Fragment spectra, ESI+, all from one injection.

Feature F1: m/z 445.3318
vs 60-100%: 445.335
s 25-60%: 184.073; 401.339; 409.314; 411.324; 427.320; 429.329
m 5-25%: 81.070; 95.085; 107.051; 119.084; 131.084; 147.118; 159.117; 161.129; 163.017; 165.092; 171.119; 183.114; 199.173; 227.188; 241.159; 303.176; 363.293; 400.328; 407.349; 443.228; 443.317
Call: Losses from the precursor: H2O to 427.320. Low-mass fragments fit 165.092 C10H13O2+, 159.117 C12H15+, 95.085 C7H11+, 81.070 C6H9+. No formula scored well. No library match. Observed at 10.3 min.

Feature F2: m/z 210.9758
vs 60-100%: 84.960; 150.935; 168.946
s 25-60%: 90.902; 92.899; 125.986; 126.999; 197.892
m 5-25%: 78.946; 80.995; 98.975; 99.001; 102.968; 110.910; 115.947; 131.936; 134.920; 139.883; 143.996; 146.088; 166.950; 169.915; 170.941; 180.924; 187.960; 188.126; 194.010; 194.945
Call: Reads as inorganic or metal-containing ion. Observed at 15.0 min.

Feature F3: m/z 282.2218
vs 60-100%: 282.223 [C20H28N+ (precursor)]
s 25-60%: 134.096 [C9H12N+]
w 0-5%: 135.099; 210.129; 211.136 [C15H17N+•]; 212.137
Call: Tentatively DBDPA, CC(C)(C)c1ccc(Nc2ccc(C(C)(C)C)cc2)cc1 or a related isomer (C20H27N, [M+H]+). This scan alone may not settle the call. Observed at 10.5 min.
Candidates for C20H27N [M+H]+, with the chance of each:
  DBDPA, CC(C)(C)c1ccc(Nc2ccc(C(C)(C)C)cc2)cc1 28%
  N-phenyl-4-(2,4,4-trimethylpentan-2-yl)aniline, CC(C)(C)CC(C)(C)c1ccc(Nc2ccccc2)cc1 14%
  something else 58%

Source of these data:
Species: Homo sapiens
Instrument: maXis 4G
Study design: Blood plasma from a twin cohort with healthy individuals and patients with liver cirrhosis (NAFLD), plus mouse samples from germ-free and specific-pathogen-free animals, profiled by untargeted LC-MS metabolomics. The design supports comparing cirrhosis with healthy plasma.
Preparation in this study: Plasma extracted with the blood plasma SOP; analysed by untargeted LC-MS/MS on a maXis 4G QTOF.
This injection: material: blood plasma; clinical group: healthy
Study: Nobel twin study blood plasma
